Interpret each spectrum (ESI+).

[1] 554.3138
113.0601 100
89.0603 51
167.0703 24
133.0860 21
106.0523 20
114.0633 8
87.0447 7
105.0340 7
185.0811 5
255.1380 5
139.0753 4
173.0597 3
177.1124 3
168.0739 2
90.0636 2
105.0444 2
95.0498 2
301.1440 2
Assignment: Fragments with one fitting formula: 89.0603 C4H9O2+, 87.0447 C4H7O2+. Formula: undetermined. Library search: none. RT = 755 s

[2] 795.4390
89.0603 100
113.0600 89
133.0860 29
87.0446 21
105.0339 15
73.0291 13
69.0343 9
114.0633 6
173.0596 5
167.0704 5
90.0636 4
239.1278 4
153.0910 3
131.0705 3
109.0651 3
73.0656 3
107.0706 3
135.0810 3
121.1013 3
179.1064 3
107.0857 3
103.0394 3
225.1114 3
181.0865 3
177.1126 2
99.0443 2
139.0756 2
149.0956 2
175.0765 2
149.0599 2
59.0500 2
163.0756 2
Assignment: Fragments with one fitting formula: 89.0603 C4H9O2+, 87.0446 C4H7O2+, 73.0291 C3H5O2+. Formula: undetermined. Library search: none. RT = 754 s

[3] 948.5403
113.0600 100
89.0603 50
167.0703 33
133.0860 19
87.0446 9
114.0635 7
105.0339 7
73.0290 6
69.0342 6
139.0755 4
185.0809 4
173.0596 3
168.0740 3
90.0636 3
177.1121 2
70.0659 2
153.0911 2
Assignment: Fragments with one fitting formula: 89.0603 C4H9O2+, 87.0446 C4H7O2+, 73.0290 C3H5O2+. Formula: undetermined. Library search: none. RT = 757 s

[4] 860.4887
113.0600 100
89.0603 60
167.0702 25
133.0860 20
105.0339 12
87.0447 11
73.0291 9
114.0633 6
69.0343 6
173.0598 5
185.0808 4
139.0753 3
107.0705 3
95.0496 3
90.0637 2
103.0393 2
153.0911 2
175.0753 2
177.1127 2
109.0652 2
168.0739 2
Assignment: Fragments with one fitting formula: 89.0603 C4H9O2+, 87.0447 C4H7O2+, 73.0291 C3H5O2+. Formula: undetermined. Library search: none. RT = 755 s

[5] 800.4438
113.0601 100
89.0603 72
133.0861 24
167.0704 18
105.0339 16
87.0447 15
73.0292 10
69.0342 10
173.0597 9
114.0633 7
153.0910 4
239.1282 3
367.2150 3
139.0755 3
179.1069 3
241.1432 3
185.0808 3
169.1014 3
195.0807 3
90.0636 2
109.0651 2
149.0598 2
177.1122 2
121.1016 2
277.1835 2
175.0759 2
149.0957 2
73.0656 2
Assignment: Fragments with one fitting formula: 89.0603 C4H9O2+, 87.0447 C4H7O2+, 73.0292 C3H5O2+. Formula: undetermined. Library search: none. RT = 759 s

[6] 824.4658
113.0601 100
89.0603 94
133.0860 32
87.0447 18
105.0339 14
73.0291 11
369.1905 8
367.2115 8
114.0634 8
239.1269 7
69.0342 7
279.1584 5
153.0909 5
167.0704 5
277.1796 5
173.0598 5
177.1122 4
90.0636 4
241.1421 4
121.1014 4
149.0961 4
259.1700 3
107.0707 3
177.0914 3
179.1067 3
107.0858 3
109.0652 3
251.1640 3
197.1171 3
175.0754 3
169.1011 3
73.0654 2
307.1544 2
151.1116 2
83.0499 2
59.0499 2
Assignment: Fragments with one fitting formula: 89.0603 C4H9O2+, 87.0447 C4H7O2+, 73.0291 C3H5O2+. Formula: undetermined. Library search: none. RT = 760 s

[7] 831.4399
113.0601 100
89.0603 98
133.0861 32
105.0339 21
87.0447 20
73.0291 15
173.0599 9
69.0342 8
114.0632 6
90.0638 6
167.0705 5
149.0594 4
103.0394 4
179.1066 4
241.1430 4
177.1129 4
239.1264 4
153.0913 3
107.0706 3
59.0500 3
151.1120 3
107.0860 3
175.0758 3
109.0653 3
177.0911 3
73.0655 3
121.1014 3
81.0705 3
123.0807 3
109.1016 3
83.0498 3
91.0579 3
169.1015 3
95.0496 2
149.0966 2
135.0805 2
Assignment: Fragments with one fitting formula: 89.0603 C4H9O2+, 87.0447 C4H7O2+, 73.0291 C3H5O2+. Formula: undetermined. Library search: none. RT = 756 s

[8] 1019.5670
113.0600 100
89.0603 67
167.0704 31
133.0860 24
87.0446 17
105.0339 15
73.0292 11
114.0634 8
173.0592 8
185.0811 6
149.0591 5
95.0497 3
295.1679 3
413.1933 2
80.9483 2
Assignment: Fragments with one fitting formula: 89.0603 C4H9O2+, 87.0446 C4H7O2+, 73.0292 C3H5O2+. Formula: undetermined. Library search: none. RT = 756 s

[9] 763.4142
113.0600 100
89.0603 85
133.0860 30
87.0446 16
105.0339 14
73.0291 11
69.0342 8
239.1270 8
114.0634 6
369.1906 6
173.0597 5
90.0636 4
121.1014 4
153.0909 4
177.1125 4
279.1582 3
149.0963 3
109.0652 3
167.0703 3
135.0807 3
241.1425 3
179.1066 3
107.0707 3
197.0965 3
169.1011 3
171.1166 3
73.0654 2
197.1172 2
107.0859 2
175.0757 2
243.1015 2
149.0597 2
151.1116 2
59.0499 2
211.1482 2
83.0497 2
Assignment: Fragments with one fitting formula: 89.0603 C4H9O2+, 87.0446 C4H7O2+, 73.0291 C3H5O2+. Formula: undetermined. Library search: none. RT = 760 s

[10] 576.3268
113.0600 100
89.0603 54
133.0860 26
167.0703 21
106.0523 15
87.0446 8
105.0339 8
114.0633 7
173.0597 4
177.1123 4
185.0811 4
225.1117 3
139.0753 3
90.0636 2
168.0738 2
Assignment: Fragments with one fitting formula: 89.0603 C4H9O2+, 87.0446 C4H7O2+. Formula: undetermined. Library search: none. RT = 758 s

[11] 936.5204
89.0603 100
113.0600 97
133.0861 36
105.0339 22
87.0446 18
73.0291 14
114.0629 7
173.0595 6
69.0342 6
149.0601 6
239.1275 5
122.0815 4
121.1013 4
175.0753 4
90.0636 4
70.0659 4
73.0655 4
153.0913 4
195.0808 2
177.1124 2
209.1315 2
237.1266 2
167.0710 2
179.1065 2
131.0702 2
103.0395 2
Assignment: Fragments with one fitting formula: 89.0603 C4H9O2+, 87.0446 C4H7O2+, 73.0291 C3H5O2+. Formula: undetermined. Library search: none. RT = 754 s

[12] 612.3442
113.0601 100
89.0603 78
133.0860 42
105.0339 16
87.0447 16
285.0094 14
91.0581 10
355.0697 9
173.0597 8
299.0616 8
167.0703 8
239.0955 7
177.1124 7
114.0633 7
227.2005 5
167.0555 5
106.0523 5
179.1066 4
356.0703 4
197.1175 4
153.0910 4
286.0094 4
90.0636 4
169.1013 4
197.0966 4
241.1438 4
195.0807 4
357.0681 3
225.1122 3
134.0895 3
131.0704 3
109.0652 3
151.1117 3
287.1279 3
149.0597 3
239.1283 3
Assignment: Fragments with one fitting formula: 89.0603 C4H9O2+, 87.0447 C4H7O2+. Formula: undetermined. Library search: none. RT = 757 s

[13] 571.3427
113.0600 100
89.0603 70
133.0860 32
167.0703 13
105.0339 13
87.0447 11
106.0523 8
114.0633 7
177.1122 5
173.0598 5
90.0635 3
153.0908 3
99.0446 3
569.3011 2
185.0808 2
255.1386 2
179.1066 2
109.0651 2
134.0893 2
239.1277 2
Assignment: Fragments with one fitting formula: 89.0603 C4H9O2+, 87.0447 C4H7O2+. Formula: undetermined. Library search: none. RT = 759 s

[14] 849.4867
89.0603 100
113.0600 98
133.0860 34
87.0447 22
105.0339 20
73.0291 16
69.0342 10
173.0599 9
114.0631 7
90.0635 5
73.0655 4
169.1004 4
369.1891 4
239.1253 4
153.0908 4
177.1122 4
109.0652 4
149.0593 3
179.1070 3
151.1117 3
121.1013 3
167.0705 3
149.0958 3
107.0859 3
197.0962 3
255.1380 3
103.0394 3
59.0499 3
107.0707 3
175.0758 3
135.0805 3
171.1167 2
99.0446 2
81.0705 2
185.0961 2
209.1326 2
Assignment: Fragments with one fitting formula: 89.0603 C4H9O2+, 87.0447 C4H7O2+, 73.0291 C3H5O2+. Formula: undetermined. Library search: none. RT = 755 s

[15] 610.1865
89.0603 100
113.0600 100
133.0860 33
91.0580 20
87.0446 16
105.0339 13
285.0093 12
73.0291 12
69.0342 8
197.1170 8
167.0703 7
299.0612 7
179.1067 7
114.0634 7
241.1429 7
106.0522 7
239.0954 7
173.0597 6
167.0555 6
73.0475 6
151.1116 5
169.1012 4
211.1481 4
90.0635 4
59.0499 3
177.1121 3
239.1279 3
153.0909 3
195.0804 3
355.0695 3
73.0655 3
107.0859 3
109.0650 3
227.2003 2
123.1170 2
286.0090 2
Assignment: Fragments with one fitting formula: 89.0603 C4H9O2+, 87.0446 C4H7O2+, 73.0291 C3H5O2+. Formula: undetermined. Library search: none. RT = 758 s

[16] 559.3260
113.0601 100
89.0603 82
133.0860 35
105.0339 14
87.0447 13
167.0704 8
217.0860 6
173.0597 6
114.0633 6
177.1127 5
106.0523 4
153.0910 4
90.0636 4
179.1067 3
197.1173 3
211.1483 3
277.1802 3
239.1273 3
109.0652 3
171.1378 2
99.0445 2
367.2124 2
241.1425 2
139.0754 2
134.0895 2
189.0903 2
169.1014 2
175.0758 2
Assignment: Fragments with one fitting formula: 89.0603 C4H9O2+, 87.0447 C4H7O2+. Tentative formulas, best first: C32H47O8+, score 0.30. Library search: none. RT = 755 s

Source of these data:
Source: Theonella swinhoei
MS platform: Q Exactive
Sample metadata: strain: yellow chemotype
Dataset: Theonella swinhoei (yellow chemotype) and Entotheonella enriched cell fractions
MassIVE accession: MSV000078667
